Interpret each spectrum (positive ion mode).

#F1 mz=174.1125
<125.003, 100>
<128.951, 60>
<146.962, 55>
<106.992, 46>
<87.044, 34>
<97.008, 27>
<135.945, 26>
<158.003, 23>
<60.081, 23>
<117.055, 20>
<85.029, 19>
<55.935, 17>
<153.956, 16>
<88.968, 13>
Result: Best ion formula, uncertain: C8H16NO3+. Much of the strong signal is not assigned to this ion. Retention time: 93 s.

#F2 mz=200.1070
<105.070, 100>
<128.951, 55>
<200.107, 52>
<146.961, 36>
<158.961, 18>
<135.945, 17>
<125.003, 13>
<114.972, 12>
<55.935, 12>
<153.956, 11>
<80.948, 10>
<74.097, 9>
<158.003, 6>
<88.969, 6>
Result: Best ion formula, uncertain: C13H14NO+. Much of the strong signal is not assigned to this ion. Retention time: 104 s.

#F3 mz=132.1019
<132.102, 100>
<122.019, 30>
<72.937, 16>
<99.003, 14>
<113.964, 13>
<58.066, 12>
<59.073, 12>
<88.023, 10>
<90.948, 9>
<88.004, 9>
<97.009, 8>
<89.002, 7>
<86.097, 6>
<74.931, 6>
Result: Composition C6H14NO2+; not identified further. Retention time: 108 s.

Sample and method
Source given for the study: environmental samples
Mass spectrometer: Q Exactive
Preparation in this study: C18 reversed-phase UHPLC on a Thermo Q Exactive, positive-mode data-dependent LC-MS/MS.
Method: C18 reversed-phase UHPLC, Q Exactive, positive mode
Dataset: EMP 500 Metabolomics
